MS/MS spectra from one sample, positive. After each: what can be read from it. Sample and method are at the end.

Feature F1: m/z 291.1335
98.0963/1000 = C6H12N+ loss of C9H7NO4; 160.0755/344 = C10H10NO+ loss of C5H9NO3; 158.0601/326 = C10H8NO+ loss of C5H11NO3; 98.0599/283 = C5H8NO+ loss of C10H11NO3; 70.0648/207 = C4H8N+; 199.0856/151 = C12H11N2O+ loss of C3H8O3; 130.0651/145 = C9H8N+ loss of C6H11NO4; 245.0923/135 = C13H13N2O3+ loss of C2H6O; 132.0808/111 = C9H10N+ loss of C6H9NO4; 132.0447/110 = C8H6NO+ loss of C7H13NO3; 100.0395/101 = C4H6NO2+ loss of C11H13NO2; 146.0602/101 = C9H8NO+ loss of C6H11NO3; 68.0494/93 = C4H6N+; 146.0449/65 = C5H8NO4+ loss of C10H11N; 126.0551/57 = C6H8NO2+ loss of C9H11NO2; 132.0660/51 = C5H10NO3+ loss of C10H9NO; 58.0652/48 = C3H8N+; 201.1023/46 = C12H13N2O+ loss of C3H6O3; 86.0599/45 = C4H8NO+; 114.0545/41 = C5H8NO2+ loss of C10H11NO2; 170.8443/39; 115.0534/37
Result: Likely formula C15H18N2O4 ([M+H]+, ion C15H19N2O4+). (p = 0.84) The spectrum may be mixed. It comes off at 491 s. Collision energy 50.

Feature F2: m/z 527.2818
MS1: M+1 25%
70.0649/1000 = C4H8N+; 187.1076/504 = C8H15N2O3+; 86.0599/333 = C4H8NO+; 127.0868/173 = C6H11N2O+; 86.0965/146 = C5H12N+; 143.0810/142 = C6H11N2O2+; 357.1751/123; 171.0763/108 = C7H11N2O3+; 68.0496/89 = C4H6N+; 516.1519/76; 513.3470/70; 155.0818/69 = C7H11N2O2+
Result: Likely formula C23H38N6O8 ([M+H]+, ion C23H39N6O8+). (p = 0.85). It comes off at 491 s. Collision energy 50.

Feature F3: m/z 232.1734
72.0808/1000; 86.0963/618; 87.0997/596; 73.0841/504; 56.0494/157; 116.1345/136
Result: [M+H]+ of C11H22N2O3; a weak lead is ValylIsoleucine, CCC(C)C(NC(=O)C(N)C(C)C)C(=O)O or something close to it. The selected precursor is its M+1 isotope peak. (p = 0.51). It comes off at 491 s. Collision energy 50.

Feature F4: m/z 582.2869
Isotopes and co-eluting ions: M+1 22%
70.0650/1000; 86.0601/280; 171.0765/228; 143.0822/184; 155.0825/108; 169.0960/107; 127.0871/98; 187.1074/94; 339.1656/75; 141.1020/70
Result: By mass alone: 171.0765 C7H11N2O3+, 141.1020 C7H13N2O+, 86.0601 C4H8NO+, 70.0650 C4H8N+. Possible markers: 70.0650 (proline immonium). Tentative formulas, best first: C25H40N7O9+ (score 0.09, explains 75%). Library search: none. It comes off at 491 s. Collision energy 50.

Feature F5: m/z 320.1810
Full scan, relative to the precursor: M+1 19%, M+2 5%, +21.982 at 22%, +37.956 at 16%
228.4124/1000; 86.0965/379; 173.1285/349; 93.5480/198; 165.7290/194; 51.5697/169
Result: Ion formula C13H26N3O6+; adduct and structure open. This scan alone may not settle the call. Some main peaks are unassigned, so the spectrum may be mixed. It comes off at 492 s. Collision energy 50.

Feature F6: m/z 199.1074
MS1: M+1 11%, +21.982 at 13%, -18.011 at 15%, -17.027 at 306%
86.0961/1000 = C5H12N+ loss of C4H3NO3; 72.0805/715 = C4H10N+ loss of C5H5NO3; 80.9478/440; 82.9452/295; 171.1135/266 = C8H15N2O2+ loss of CO; 70.0648/241 = C4H8N+ loss of C5H7NO3; 69.0695/160 = C5H9+ loss of C4H6N2O3; 65.0161/155; 78.1086/154
Result: Best ion formula, uncertain: C9H15N2O3+. (p = 0.65). It comes off at 492 s. Collision energy 50.

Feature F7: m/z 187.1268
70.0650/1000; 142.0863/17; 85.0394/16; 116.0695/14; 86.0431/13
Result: Likely formula C8H15N3O2 ([M+H]+, ion C8H16N3O2+). The selected precursor is its M+1 isotope peak. (p = 0.79) The spectrum may be mixed. It comes off at 492 s. Collision energy 50.

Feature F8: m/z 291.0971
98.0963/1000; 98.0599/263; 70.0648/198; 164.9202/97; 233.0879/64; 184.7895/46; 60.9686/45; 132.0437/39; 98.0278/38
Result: Ion formula C14H15N2O5+; adduct and structure open. This scan alone may not settle the call. The spectrum may be mixed. It comes off at 492 s. Collision energy 50.

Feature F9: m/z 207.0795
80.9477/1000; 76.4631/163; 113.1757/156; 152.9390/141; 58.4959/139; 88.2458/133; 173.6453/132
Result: Best ion formula, uncertain: C7H15N2O3S+. This scan alone may not settle the call. Some main peaks are unassigned, so the spectrum may be mixed. It comes off at 492 s. Collision energy 50.

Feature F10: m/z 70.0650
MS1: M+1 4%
70.0650/1000 = C4H8N+ precursor; 43.0541/10 = C3H7+ loss of HCN; 68.0495/7
Result: Ion formula C4H8N+; adduct and structure open. May be an in-source fragment. (p = 0.99). It comes off at 493 s. Collision energy 50.

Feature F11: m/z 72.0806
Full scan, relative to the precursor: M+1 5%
55.0541/1000 = C4H7+ loss of NH3; 72.0807/890 = C4H10N+ precursor; 57.0572/146; 53.0384/18; 56.0493/15
Result: Ion formula C4H10N+; adduct and structure open. May be an in-source fragment. (p = 1.00). It comes off at 493 s. Collision energy 50.

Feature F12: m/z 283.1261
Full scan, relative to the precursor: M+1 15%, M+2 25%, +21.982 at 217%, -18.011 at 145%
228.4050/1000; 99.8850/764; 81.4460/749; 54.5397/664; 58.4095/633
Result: Ion formula C11H20N2NaO5+; adduct and structure open. This scan alone may not settle the call. Some main peaks are unassigned, so the spectrum may be mixed. It comes off at 493 s. Collision energy 50.

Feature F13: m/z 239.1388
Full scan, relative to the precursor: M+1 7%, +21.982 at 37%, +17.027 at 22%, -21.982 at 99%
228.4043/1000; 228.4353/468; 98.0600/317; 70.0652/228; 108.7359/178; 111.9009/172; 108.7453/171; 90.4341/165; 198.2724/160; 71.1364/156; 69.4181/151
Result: Best ion formula, uncertain: C12H19N2O3+. Some main peaks are unassigned, so the spectrum may be mixed. It comes off at 493 s. Collision energy 50.

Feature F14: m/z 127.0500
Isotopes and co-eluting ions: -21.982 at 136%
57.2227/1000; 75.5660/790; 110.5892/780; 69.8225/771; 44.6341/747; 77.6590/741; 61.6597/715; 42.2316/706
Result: Ion formula C5H7N2O2+; adduct and structure open. This scan alone may not settle the call. Some main peaks are unassigned, so the spectrum may be mixed. It comes off at 493 s. Collision energy 50.

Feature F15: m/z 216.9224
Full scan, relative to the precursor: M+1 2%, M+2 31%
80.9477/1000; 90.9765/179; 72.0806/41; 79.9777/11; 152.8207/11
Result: Reads as salt cluster ion (C2O2ClF3Na3+). (p = 0.97). It comes off at 494 s. Collision energy 50.

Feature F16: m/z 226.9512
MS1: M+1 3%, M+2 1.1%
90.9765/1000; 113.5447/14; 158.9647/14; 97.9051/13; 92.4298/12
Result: Reads as salt cluster ion (C3H3O6Na4+). This scan alone may not settle the call. (p = 0.95). It comes off at 494 s. Collision energy 50.

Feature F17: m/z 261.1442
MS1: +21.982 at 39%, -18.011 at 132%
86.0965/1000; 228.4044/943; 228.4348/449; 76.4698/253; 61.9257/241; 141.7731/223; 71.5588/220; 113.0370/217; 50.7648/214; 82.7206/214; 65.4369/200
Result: Best ion formula, uncertain: C11H21N2O5+. Some main peaks are unassigned, so the spectrum may be mixed. It comes off at 494 s. Collision energy 50.

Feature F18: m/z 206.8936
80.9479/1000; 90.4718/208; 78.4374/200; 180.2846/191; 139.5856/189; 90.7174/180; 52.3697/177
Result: Reads as salt cluster ion (CHO2Cl2Na4+). This scan alone may not settle the call. (p = 0.95). It comes off at 494 s. Collision energy 50.

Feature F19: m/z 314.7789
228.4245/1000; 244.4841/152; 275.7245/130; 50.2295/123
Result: Reads as inorganic or metal-containing ion. This scan alone may not settle the call. (p = 0.78). It comes off at 494 s. Collision energy 50.

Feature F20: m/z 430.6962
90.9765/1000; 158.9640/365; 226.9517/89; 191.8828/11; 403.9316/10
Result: Reads as inorganic or metal-containing ion. (p = 0.80). It comes off at 494 s. Collision energy 50.

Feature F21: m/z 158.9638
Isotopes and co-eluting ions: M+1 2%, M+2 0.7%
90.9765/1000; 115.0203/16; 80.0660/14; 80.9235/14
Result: Reads as inorganic or metal-containing ion. (p = 0.65). It comes off at 495 s. Collision energy 50.

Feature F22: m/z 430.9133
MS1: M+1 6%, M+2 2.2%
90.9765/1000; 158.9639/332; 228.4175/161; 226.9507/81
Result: Reads as salt cluster ion (C6H6O12Na7+). (p = 0.84). It comes off at 495 s. Collision energy 50.

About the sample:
Organism or sample type: Escherichia coli
Acquired on: Thermo Orbitrap Exploris 240
Sample: time: 0 h; material: culture supernatant; strain: clinical isolate; dose: 4x MIC
Study: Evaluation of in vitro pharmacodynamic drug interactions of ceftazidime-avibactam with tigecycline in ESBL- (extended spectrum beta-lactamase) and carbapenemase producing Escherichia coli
